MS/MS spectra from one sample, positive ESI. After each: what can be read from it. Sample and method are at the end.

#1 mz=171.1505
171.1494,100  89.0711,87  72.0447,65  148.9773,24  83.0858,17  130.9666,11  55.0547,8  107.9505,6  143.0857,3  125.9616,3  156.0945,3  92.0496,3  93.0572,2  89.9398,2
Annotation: Low-mass fragments fit 89.0711 C3H9N2O+, 83.0858 C6H11+, 72.0447 C3H6NO+, 55.0547 C4H7+. No formula scored well. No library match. Retention 255 s.

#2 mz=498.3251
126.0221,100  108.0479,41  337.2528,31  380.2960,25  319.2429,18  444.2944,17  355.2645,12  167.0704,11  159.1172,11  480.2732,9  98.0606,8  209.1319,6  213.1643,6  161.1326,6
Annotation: Tentatively CC(CCC(=O)NCCS(C)=O)C1CCC2C3C(O)CC4CC(O)CCC4(C)C3CC(O)C12C (C27H47NO5S, [M+H]+). Class: Steroids and steroid derivatives. (p = 0.55). Retention 256 s.
Candidates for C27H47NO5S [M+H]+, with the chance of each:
  0.55 CC(CCC(=O)NCCS(C)=O)C1CCC2C3C(O)CC4CC(O)CCC4(C)C3CC(O)C12C
  0.45 not listed
Annotated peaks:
  444.2944 C27H42NO2S+
  380.2960 C26H38NO+
  355.2645 C24H35O2+
  337.2528 C24H33O+
  319.2429 C24H31+
  213.1643 C16H21+
  209.1319 C16H17+
  167.0704 C9H11O3+
  161.1326 C12H17+
  159.1172 C12H15+
  126.0221 C2H8NO3S+
  108.0479 C3H10NOS+
  98.0606 C5H8NO+

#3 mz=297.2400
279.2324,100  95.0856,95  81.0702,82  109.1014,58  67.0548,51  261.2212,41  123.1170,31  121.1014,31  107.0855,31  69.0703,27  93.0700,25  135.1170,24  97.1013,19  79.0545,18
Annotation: Low-mass fragments fit 97.1013 C7H13+, 95.0856 C7H11+, 93.0700 C7H9+, 81.0702 C6H9+, 79.0545 C6H7+, 69.0703 C5H9+, 67.0548 C5H7+. No formula scored well. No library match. Retention 255 s.

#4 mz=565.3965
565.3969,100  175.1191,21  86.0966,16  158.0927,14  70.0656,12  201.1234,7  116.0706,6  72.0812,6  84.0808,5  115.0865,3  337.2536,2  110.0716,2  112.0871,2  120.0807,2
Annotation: [M+H]+ of C30H52N4O6; a weak lead is Arg-CA, CC(CCC(=O)NC(CCCNC(=N)N)C(=O)O)C1CCC2C3C(O)CC4CC(O)CCC4(C)C3CC(O)C12C or something close to it. Class: Steroids and steroid derivatives. (p = 0.63). Retention 238 s.
Annotated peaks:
  565.3969 precursor
  201.1234 C9H17N2O3+
  175.1191 C6H15N4O2+
  158.0927 C6H12N3O2+
  120.0807 C8H10N+
  116.0706 C5H10NO2+
  115.0865 C5H11N2O+
  112.0871 C5H10N3+
  110.0716 C5H8N3+
  86.0966 C5H12N+
  84.0808 C5H10N+
  72.0812 C4H10N+
  70.0656 C4H8N+

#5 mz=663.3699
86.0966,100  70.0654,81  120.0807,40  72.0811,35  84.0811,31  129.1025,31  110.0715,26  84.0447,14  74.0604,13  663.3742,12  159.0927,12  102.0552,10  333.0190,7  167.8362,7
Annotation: Tentative composition C30H52N6NaO9+. This ion alone may not settle the call. (p = 0.70). Retention 224 s.
Annotated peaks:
  663.3742 precursor
  159.0927 C10H11N2+
  120.0807 C8H10N+
  110.0715 C5H8N3+
  102.0552 C4H8NO2+
  86.0966 C5H12N+
  84.0811 C5H10N+
  84.0447 C4H6NO+
  74.0604 C3H8NO+
  72.0811 C4H10N+
  70.0654 C4H8N+

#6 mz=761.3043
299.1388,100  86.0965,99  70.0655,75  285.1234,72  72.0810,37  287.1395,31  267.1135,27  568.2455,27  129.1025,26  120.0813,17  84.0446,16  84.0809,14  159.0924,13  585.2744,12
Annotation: [M+H]+ of C39H44N4O12; a weak lead is C=CC1=C(C)C(=CC2=NC(Cc3[nH]c(C=C4NC(=O)C(C)=C4C=C)c(C)c3CCC(=O)OC3OC(C(=O)O)C(O)C(O)C3O)C(CCC(=O)O)=C2C)NC1=O or something close to it. (p = 0.50). Retention 223 s.
Candidates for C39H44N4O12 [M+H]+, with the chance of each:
  0.24 C=CC1=C(C)C(=CC2=NC(Cc3[nH]c(C=C4NC(=O)C(C)=C4C=C)c(C)c3CCC(=O)OC3OC(C(=O)O)C(O)C(O)C3O)C(CCC(=O)O)=C2C)NC1=O
  0.21 Bilirubin glucuronide, C=CC1=C(C)C(=Cc2[nH]c(Cc3[nH]c(C=C4NC(=O)C(C)=C4C=C)c(C)c3CCC(=O)O)c(CCC(=O)OC3OC(C(=O)O)C(O)C(O)C3O)c2C)NC1=O
  0.04 C=CC1=C(C)C(=Cc2[nH]c(Cc3[nH]c(C=C4NC(=O)C(C)=C4C=C)c(C)c3CCC(=O)OC3C(O)C(O)OC(C(=O)O)C3O)c(CCC(=O)O)c2C)NC1=O
  0.04 C=CC1=C(C)C(=Cc2[nH]c(Cc3[nH]c(C=C4NC(=O)C(C)=C4C=C)c(C)c3CCC(=O)O)c(CCC(=O)OC3C(O)C(O)OC(C(=O)O)C3O)c2C)NC1=O
  0.47 not listed
Annotated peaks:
  585.2744 C38H37N2O4+
  568.2455 C33H34N3O6+
  299.1388 C17H19N2O3+
  287.1395 C16H19N2O3+
  285.1234 C16H17N2O3+
  267.1135 C16H15N2O2+
  159.0924 C10H11N2+
  120.0813 C8H10N+
  86.0965 C5H12N+
  84.0809 C5H10N+
  84.0446 C4H6NO+
  72.0810 C4H10N+
  70.0655 C4H8N+

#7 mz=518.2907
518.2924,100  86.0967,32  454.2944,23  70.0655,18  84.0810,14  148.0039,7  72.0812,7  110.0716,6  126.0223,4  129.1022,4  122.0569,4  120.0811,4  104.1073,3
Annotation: Tentative composition C27H45NNaO5S+. (p = 0.54). Retention 237 s.
Candidates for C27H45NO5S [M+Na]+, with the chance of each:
  0.17 CC(CCC(=O)NCCS(=O)(=O)O)C1CCC2C3CCC4CC(C=O)CCC4(C)C3CCC12C (in silico)
  0.83 not listed
Annotated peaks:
  518.2924 precursor
  454.2944 C26H41NNaO4+
  126.0223 C2H8NO3S+
  122.0569 C5H9NNaO+
  120.0811 C8H10N+
  104.1073 C5H14NO+
  86.0967 C5H12N+
  84.0810 C5H10N+
  72.0812 C4H10N+
  70.0655 C4H8N+

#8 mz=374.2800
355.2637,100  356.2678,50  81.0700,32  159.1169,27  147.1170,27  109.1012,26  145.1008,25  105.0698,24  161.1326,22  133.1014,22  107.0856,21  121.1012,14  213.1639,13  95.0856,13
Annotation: Low-mass fragments fit 161.1326 C12H17+, 159.1169 C12H15+, 147.1170 C11H15+, 145.1008 C11H13+, 133.1014 C10H13+, 121.1012 C9H13+, 109.1012 C8H13+, 107.0856 C8H11+, 105.0698 C8H9+, 95.0856 C7H11+, 81.0700 C6H9+. No formula scored well. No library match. Retention 259 s.

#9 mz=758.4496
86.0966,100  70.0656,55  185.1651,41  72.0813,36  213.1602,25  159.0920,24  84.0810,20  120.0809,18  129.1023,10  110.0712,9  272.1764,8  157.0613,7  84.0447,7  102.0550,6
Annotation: Low-mass fragments fit 159.0920 C10H11N2+, 157.0613 C6H9N2O3+, 120.0809 C8H10N+, 110.0712 C5H8N3+, 102.0550 C4H8NO2+, 86.0966 C5H12N+, 84.0810 C5H10N+, 84.0447 C4H6NO+, 72.0813 C4H10N+, 70.0656 C4H8N+. Often a marker: 159.0920 (tryptophan immonium), 120.0809 (phenylalanine immonium), 86.0966 (leucine or isoleucine immonium); isomers are possible. No formula scored well. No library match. Retention 227 s.

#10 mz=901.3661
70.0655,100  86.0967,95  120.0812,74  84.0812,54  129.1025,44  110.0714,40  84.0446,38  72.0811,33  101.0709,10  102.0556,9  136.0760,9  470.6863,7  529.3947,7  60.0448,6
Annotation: Low-mass fragments fit 136.0760 C8H10NO+, 120.0812 C8H10N+, 110.0714 C5H8N3+, 102.0556 C4H8NO2+, 101.0709 C4H9N2O+, 86.0967 C5H12N+, 84.0812 C5H10N+, 84.0446 C4H6NO+, 72.0811 C4H10N+, 70.0655 C4H8N+, 60.0448 C2H6NO+. Often a marker: 120.0812 (phenylalanine immonium), 110.0714 (histidine immonium), 86.0967 (leucine or isoleucine immonium); isomers are possible. No formula scored well. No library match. Retention 241 s.

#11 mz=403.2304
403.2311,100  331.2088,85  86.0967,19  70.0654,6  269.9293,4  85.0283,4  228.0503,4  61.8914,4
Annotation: Low-mass fragments fit 86.0967 C5H12N+, 85.0283 C4H5O2+, 70.0654 C4H8N+. Often a marker: 86.0967 (leucine or isoleucine immonium); isomers are possible. No formula scored well. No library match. Retention 229 s.

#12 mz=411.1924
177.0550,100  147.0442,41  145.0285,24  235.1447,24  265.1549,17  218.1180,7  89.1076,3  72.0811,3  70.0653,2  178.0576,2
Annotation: Likely COc1cc(C=CC(=O)NCCCCNC(=O)C=Cc2ccc(O)cc2)ccc1O (C23H26N2O5, [M+H]+). Class: Cinnamic acids and derivatives. (p = 0.72). Retention 238 s.
Candidates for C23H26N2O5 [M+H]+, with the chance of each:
  0.72 COc1cc(C=CC(=O)NCCCCNC(=O)C=Cc2ccc(O)cc2)ccc1O
  0.04 Coumaroyl feruloylputrescine, COc1cc(C=CC(=O)N(CCCCN)C(=O)C=Cc2ccc(O)cc2)ccc1O
  0.24 not listed
Annotated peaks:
  265.1549 C14H21N2O3+
  235.1447 C13H19N2O2+ (piece *NCCCCNC(=O)C=Cc1ccc(O)cc1)
  218.1180 C13H16NO2+ (piece *CCCCNC(=O)C=Cc1ccc(O)cc1)
  177.0550 C10H9O3+ feruloyl acylium
  147.0442 C9H7O2+ coumaroyl acylium
  145.0285 C9H5O2+

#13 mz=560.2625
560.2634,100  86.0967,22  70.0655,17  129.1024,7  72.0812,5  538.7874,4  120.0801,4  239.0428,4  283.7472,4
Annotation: Low-mass fragments fit 86.0967 C5H12N+, 72.0812 C4H10N+, 70.0655 C4H8N+. Often a marker: 86.0967 (leucine or isoleucine immonium), 70.0655 (proline immonium); isomers are possible. No formula scored well. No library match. Retention 251 s.

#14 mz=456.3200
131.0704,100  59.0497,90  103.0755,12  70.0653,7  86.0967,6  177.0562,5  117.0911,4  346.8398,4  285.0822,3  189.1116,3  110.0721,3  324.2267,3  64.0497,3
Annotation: Low-mass fragments fit 131.0704 C6H11O3+, 103.0755 C5H11O2+, 86.0967 C5H12N+, 70.0653 C4H8N+, 59.0497 C3H7O+. No formula scored well. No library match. Retention 249 s.

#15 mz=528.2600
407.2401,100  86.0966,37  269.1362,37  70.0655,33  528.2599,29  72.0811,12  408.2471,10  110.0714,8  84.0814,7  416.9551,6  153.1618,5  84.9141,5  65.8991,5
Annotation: Low-mass fragments fit 110.0714 C5H8N3+, 86.0966 C5H12N+, 84.0814 C5H10N+, 72.0811 C4H10N+, 70.0655 C4H8N+. Often a marker: 86.0966 (leucine or isoleucine immonium), 70.0655 (proline immonium); isomers are possible. No formula scored well. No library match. Retention 242 s.

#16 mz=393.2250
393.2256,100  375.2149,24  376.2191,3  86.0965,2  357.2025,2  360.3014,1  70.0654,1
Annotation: Mass differences fit H2O to 375.2149. Low-mass fragments fit 86.0965 C5H12N+. No formula scored well. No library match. Retention 228 s.

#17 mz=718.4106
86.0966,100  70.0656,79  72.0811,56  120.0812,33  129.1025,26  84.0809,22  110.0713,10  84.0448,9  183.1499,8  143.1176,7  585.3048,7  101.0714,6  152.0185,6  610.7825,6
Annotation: Tentative composition C35H56N7O9+. This ion alone may not settle the call. (p = 0.69). Retention 230 s.
Annotated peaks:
  183.1499 C10H19N2O+
  152.0185 C3H6NO6+
  143.1176 C7H15N2O+
  120.0812 C8H10N+
  110.0713 C5H8N3+
  101.0714 C4H9N2O+
  86.0966 C5H12N+
  84.0809 C5H10N+
  84.0448 C4H6NO+
  72.0811 C4H10N+
  70.0656 C4H8N+

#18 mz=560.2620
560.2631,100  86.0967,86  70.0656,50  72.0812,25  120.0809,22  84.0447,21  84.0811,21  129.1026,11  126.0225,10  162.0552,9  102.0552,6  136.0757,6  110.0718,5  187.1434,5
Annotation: Low-mass fragments fit 136.0757 C8H10NO+, 120.0809 C8H10N+, 102.0552 C4H8NO2+, 86.0967 C5H12N+, 84.0811 C5H10N+, 84.0447 C4H6NO+, 72.0812 C4H10N+, 70.0656 C4H8N+. Often a marker: 120.0809 (phenylalanine immonium), 86.0967 (leucine or isoleucine immonium), 84.0811 (lysine or pipecolate immonium); isomers are possible. No formula scored well. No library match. Retention 220 s.

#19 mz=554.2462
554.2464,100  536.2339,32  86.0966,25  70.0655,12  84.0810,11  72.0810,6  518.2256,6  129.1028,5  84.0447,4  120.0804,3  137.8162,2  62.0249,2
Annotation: Mass differences fit 2 H2O to 518.2256. Tentative formulas, best first: C23H40NO14+, score 0.81. If right, neutral C23H39NO14, [M+H]+. If C23H40NO14+: assigned ions: 536.2339 C23H38NO13+, 518.2256 C23H36NO12+, 120.0804 C8H10N+, 86.0966 C5H12N+, 84.0810 C5H10N+, 84.0447 C4H6NO+, 72.0810 C4H10N+, 70.0655 C4H8N+. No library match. Retention 247 s.

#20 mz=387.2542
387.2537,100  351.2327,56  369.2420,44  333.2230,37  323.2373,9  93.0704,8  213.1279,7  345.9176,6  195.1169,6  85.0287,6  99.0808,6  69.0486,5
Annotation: Ion C24H35O4+, likely [M+H]+ of C24H34O4; structure open. Class: Steroids and steroid derivatives. (p = 0.72). Retention 254 s.
Candidates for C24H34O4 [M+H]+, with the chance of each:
  0.11 12alpha-hydroxy-3-oxochola-4,6-dien-24-oate, CC(CCC(=O)O)C1CCC2C3C=CC4=CC(=O)CCC4(C)C3CC(O)C12C
  0.89 not listed
Annotated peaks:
  387.2537 precursor
  369.2420 C24H33O3+
  351.2327 C24H31O2+
  333.2230 C24H29O+
  323.2373 C23H31O+
  213.1279 C15H17O+
  195.1169 C15H15+
  99.0808 C6H11O+
  93.0704 C7H9+
  85.0287 C4H5O2+

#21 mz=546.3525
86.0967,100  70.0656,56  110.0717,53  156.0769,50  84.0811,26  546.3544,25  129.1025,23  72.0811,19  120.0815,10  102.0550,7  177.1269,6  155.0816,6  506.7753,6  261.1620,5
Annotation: Tentatively His-CA, CC(CCC(=O)NC(Cc1cnc[nH]1)C(=O)O)C1CCC2C3C(O)CC4CC(O)CCC4(C)C3CC(O)C12C (C30H47N3O6, [M+H]+). Class: Steroids and steroid derivatives. (p = 0.50). Retention 235 s.
Candidates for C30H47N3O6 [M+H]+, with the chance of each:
  0.50 His-CA, CC(CCC(=O)NC(Cc1cnc[nH]1)C(=O)O)C1CCC2C3C(O)CC4CC(O)CCC4(C)C3CC(O)C12C
  0.05 His-bMCA, CC(CCC(=O)NC(Cc1cnc[nH]1)C(=O)O)C1CCC2C3C(O)C(O)C4CC(O)CCC4(C)C3CCC12C (in silico)
  0.45 not listed
Annotated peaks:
  546.3544 precursor
  177.1269 C12H17O+
  156.0769 C6H10N3O2+
  155.0816 C7H11N2O2+
  120.0815 C8H10N+
  110.0717 C5H8N3+
  102.0550 C4H8NO2+
  86.0967 C5H12N+
  84.0811 C5H10N+
  72.0811 C4H10N+
  70.0656 C4H8N+

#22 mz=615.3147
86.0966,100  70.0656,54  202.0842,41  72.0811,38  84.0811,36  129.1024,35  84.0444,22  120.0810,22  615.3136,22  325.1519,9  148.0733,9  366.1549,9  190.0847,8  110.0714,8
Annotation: Tentatively Urobilinogen, CCC1=C(C)C(Cc2[nH]c(Cc3[nH]c(CC4NC(=O)C(C)=C4CC)c(C)c3CCC(=O)O)c(CCC(=O)O)c2C)NC1=O (C33H44N4O6, [M+Na]+). Class: Tetrapyrroles and derivatives. (p = 0.55). Retention 225 s.
Candidates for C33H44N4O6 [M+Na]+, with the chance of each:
  0.55 Urobilinogen, CCC1=C(C)C(Cc2[nH]c(Cc3[nH]c(CC4NC(=O)C(C)=C4CC)c(C)c3CCC(=O)O)c(CCC(=O)O)c2C)NC1=O
  0.09 CCC1=C(C)C(Cc2[nH]c(Cc3[nH]c(CC4NC(=O)C(CC)=C4C)c(C)c3CCC(=O)O)c(CCC(=O)O)c2C)NC1=O
  0.36 not listed
Annotated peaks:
  615.3136 precursor
  202.0842 C10H13NNaO2+
  190.0847 C9H13NNaO2+
  148.0733 C7H11NNaO+
  120.0810 C8H10N+
  110.0714 C5H8N3+
  86.0966 C5H12N+
  84.0811 C5H10N+
  84.0444 C4H6NO+
  72.0811 C4H10N+
  70.0656 C4H8N+

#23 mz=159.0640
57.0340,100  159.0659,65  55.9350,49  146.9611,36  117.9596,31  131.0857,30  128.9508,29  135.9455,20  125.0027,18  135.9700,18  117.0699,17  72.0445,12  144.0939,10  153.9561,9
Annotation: Low-mass fragments fit 57.0340 C3H5O+. No formula scored well. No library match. Retention 253 s.

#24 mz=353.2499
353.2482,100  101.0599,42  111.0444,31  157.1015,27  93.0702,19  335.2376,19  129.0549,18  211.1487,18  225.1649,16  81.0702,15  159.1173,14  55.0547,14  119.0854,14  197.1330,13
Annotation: Tentative composition C24H33O2+. (p = 0.66). Retention 230 s.
Annotated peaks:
  353.2482 precursor
  335.2376 C24H31O+
  225.1649 C17H21+
  211.1487 C16H19+
  197.1330 C15H17+
  159.1173 C12H15+
  157.1015 C12H13+
  119.0854 C9H11+
  111.0444 C6H7O2+
  101.0599 C5H9O2+
  93.0702 C7H9+
  81.0702 C6H9+
  55.0547 C4H7+

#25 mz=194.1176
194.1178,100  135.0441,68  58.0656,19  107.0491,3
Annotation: Tentatively (4-carboxyphenyl)methyl-trimethylazanium, C[N+](C)(C)Cc1ccc(C(=O)O)cc1 (C11H16NO2, [M]+). (p = 0.58). Retention 247 s.
Candidates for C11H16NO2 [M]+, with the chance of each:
  0.58 (4-carboxyphenyl)methyl-trimethylazanium, C[N+](C)(C)Cc1ccc(C(=O)O)cc1
  0.06 (3-carboxyphenyl)methyl-trimethylazanium, C[N+](C)(C)Cc1cccc(C(=O)O)c1
  0.36 not listed
Annotated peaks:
  194.1178 precursor
  135.0441 C8H7O2+
  107.0491 C7H7O+
  58.0656 C3H8N+

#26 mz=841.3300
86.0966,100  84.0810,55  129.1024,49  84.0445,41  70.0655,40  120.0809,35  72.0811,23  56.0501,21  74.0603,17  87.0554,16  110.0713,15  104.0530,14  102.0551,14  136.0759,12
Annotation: Low-mass fragments fit 136.0759 C8H10NO+, 120.0809 C8H10N+, 110.0713 C5H8N3+, 102.0551 C4H8NO2+, 87.0554 C3H7N2O+, 86.0966 C5H12N+, 84.0810 C5H10N+, 84.0445 C4H6NO+, 74.0603 C3H8NO+, 72.0811 C4H10N+, 70.0655 C4H8N+, 56.0501 C3H6N+. Often a marker: 120.0809 (phenylalanine immonium), 110.0713 (histidine immonium), 86.0966 (leucine or isoleucine immonium); isomers are possible. No formula scored well. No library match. Retention 261 s.

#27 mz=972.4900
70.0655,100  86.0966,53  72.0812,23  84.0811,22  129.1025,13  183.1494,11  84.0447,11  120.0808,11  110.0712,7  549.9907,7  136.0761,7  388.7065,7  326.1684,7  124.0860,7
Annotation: Ion C50H67N8O12+, likely [M+H]+ of C50H66N8O12; structure open. What was isolated is the M+1 isotope of that ion. (p = 0.74). Retention 234 s.

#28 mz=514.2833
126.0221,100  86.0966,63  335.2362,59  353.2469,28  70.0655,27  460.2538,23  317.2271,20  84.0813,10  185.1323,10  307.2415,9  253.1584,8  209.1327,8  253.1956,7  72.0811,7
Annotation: Ion C26H44NO7S+, likely [M+H]+ of C26H43NO7S; structure open. (p = 0.85). Retention 226 s.
Candidates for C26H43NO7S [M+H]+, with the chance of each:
  0.20 7-oxo-taurodeoxycholate, CC(CCC(=O)NCCS(=O)(=O)O)C1CCC2C3C(=O)CC4CC(O)CCC4(C)C3CC(O)C12C
  0.04 CC(CCC(=O)NCCS(=O)(=O)O)C1CCC2C3C(=O)C(O)C4CC(O)CCC4(C)C3CCC12C (in silico)
  0.76 not listed
Annotated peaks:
  460.2538 C26H38NO4S+
  353.2469 C24H33O2+
  335.2362 C24H31O+
  317.2271 C24H29+
  307.2415 C23H31+
  253.1956 C19H25+
  253.1584 C18H21O+
  209.1327 C16H17+
  185.1323 C14H17+
  126.0221 C2H8NO3S+
  86.0966 C5H12N+
  84.0813 C5H10N+
  72.0811 C4H10N+
  70.0655 C4H8N+

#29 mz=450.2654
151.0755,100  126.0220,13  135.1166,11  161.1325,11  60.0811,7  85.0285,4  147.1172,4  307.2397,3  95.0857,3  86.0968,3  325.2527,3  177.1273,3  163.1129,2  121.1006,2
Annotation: Tentatively CC(CC(=O)NCCS(=O)(=O)O)C1CCC2C3C(O)CC4CC(O)CCC4(C)C3CCC12C (C25H43NO6S, [M+H-2H2O]+). A better scan would help confirm this. (p = 0.57). Retention 249 s.
Candidates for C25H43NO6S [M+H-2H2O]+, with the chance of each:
  0.57 CC(CC(=O)NCCS(=O)(=O)O)C1CCC2C3C(O)CC4CC(O)CCC4(C)C3CCC12C
  0.03 CC(CC(=O)NCCS(=O)(=O)O)C1CCC2C1C(C)CC1C2C(O)CC2CC(O)CCC21C
  0.40 not listed
Annotated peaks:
  161.1325 C12H17+
  151.0755 C9H11O2+
  135.1166 C10H15+
  126.0220 C2H8NO3S+
  85.0285 C4H5O2+
  60.0811 C3H10N+

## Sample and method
Organism: Mus musculus
MS platform: Q Exactive
Extract: methanol-water (1:1)
Method: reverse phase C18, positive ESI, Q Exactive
Material: ileum
Data set: ABX 3D Mouse Plates 1-16
Repository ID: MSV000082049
